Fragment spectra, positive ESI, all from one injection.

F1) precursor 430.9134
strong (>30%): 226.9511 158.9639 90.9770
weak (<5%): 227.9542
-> Reads as inorganic or metal-containing ion. Confidence 0.80. Elutes at 5.6 min.

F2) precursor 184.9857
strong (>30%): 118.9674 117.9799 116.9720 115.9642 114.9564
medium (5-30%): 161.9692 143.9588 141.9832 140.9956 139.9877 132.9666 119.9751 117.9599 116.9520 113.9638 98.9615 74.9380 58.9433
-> Reads as inorganic or metal-containing ion. Confidence 0.80. Elutes at 5.6 min.

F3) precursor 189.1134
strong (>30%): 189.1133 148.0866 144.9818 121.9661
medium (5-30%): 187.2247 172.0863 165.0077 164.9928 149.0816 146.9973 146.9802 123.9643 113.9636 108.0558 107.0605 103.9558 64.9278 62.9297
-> Tentative composition C10H13N4+. A better scan would help confirm this. Some main peaks are unassigned, so the spectrum may be mixed. Elutes at 5.6 min.

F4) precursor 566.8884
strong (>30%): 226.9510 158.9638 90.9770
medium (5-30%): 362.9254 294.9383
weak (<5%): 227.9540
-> Reads as inorganic or metal-containing ion. Confidence 0.80. Elutes at 5.6 min.

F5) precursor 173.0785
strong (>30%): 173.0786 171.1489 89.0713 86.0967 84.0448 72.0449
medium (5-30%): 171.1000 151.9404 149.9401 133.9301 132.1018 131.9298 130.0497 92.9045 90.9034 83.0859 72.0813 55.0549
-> By mass alone: 130.0497 C5H8NO3+. Elutes at 5.7 min.

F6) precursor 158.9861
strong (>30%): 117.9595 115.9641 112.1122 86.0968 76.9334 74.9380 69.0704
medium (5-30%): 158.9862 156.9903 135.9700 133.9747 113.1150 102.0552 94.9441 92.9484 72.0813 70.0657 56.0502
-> Reads as inorganic or metal-containing ion. A better scan would help confirm this. Confidence 0.78. Elutes at 5.6 min.

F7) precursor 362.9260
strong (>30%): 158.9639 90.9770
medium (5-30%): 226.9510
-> Reads as inorganic or metal-containing ion. Confidence 0.80. Elutes at 5.5 min.

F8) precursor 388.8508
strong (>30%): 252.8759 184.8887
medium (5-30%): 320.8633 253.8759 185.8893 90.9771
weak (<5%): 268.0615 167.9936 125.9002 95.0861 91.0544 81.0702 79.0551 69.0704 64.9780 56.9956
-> Reads as inorganic or metal-containing ion. Confidence 0.80. Elutes at 5.6 min.

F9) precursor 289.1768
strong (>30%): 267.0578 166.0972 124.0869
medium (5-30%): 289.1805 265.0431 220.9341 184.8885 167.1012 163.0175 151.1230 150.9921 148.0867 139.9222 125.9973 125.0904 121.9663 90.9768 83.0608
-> By mass alone: 166.0972 C8H12N3O+, 151.1230 C9H15N2+, 148.0867 C8H10N3+, 124.0869 C6H10N3+, 83.0608 C4H7N2+. Elutes at 5.6 min.

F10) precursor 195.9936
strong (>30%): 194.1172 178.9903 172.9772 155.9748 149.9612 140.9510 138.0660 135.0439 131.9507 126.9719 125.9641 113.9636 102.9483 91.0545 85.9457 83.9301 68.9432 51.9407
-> Reads as inorganic or metal-containing ion. Confidence 0.80. Elutes at 5.6 min.

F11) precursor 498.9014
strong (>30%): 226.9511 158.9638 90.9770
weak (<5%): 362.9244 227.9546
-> Reads as salt cluster ion (C7H3O10F6Na6+). Confidence 0.96. Elutes at 5.6 min.

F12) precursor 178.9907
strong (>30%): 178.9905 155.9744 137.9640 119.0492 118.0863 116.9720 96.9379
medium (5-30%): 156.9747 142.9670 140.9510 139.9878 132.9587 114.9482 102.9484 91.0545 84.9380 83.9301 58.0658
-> Reads as inorganic or metal-containing ion. Confidence 0.80. Elutes at 5.6 min.

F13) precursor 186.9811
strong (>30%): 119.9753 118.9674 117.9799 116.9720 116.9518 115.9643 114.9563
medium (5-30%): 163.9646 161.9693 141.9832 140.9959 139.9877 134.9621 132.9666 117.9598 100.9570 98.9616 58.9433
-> Reads as inorganic or metal-containing ion. Confidence 0.80. Elutes at 5.6 min.

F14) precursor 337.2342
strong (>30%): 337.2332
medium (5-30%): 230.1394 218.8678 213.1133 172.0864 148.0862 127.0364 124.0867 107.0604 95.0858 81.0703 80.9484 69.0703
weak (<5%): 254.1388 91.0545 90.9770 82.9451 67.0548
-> Tentative composition C18H34NaO4+. The call may need more than this one scan. Elutes at 5.6 min.

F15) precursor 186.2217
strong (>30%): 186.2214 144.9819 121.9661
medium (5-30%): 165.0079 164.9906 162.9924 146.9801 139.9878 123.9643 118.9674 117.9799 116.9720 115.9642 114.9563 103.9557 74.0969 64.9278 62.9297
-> The ion is C12H28N+. May be an in-source fragment. Some main peaks are unassigned, so the spectrum may be mixed. Elutes at 5.5 min.

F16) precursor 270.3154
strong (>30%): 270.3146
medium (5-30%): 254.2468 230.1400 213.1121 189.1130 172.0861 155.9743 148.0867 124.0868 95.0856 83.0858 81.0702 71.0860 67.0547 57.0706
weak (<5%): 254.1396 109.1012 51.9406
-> By mass alone: 71.0860 C5H11+, 67.0547 C5H7+, 57.0706 C4H9+. Elutes at 5.6 min.

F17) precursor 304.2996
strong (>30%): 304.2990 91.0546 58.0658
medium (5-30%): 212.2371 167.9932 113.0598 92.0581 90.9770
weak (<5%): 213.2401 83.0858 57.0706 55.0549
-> Tentatively Benzododecinium, CCCCCCCCCCCC[N+](C)(C)Cc1ccccc1 or a related isomer (C21H38N, [M]+). Likely class: Benzene and substituted derivatives. Confidence 0.65. Elutes at 5.5 min.
Ranked candidates for C21H38N [M]+: Benzododecinium, CCCCCCCCCCCC[N+](C)(C)Cc1ccccc1 0.65; none of these 0.35
Fragment ions: 304.2990 precursor; 212.2371 C14H30N+ (C7H8 lost); 91.0546 C7H7+; 58.0658 C3H8N+; 55.0549 C4H7+

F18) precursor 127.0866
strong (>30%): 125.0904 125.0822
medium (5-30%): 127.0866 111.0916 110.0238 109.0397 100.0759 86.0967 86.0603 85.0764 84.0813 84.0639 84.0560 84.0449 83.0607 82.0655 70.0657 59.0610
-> The ion is C6H11N2O+. Elutes at 5.6 min.

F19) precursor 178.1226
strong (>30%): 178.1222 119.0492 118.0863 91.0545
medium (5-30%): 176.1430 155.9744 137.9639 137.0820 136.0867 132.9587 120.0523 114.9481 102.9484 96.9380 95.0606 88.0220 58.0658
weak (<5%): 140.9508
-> Ion C11H16NO+, likely [M+H]+ of C11H15NO; structure open. Confidence 0.87. Elutes at 5.6 min.
Fragment ions: 178.1222 precursor; 119.0492 C8H7O+ (C3H9N lost); 91.0545 C7H7+ (C4H9NO lost); 58.0658 C3H8N+ (C8H8O lost)

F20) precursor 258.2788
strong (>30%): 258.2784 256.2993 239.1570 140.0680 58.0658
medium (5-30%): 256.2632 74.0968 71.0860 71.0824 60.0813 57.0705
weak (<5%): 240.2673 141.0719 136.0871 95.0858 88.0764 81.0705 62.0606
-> Tentative composition C16H36NO+. Elutes at 5.6 min.

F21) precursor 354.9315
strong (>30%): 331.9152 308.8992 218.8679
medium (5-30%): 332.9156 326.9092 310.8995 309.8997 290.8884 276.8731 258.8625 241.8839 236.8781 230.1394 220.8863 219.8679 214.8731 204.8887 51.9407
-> Reads as inorganic or metal-containing ion. Confidence 0.80. Elutes at 5.6 min.

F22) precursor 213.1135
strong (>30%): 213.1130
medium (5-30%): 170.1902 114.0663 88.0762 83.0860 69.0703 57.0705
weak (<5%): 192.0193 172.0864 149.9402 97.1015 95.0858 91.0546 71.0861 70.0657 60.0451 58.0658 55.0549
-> Tentative composition C12H13N4+. Another ion of the same compound would help confirm this. Elutes at 5.6 min.

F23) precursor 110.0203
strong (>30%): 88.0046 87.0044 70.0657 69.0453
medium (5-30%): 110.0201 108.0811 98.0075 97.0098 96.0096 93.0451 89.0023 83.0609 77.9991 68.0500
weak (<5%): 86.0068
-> Not annotated. Elutes at 5.6 min.

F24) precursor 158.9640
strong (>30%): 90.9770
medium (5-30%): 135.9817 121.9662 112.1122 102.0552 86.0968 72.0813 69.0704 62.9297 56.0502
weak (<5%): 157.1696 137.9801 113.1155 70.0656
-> Unassigned. Elutes at 5.6 min.

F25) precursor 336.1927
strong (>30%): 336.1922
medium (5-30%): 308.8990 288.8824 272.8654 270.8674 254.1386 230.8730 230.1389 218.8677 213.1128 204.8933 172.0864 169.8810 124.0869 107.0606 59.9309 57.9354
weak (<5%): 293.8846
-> By mass alone: 172.0864 C10H10N3+, 124.0869 C6H10N3+, 107.0606 C6H7N2+. Elutes at 5.6 min.

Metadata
Acquired on: Q Exactive Plus
Run type: pooled QC
Method: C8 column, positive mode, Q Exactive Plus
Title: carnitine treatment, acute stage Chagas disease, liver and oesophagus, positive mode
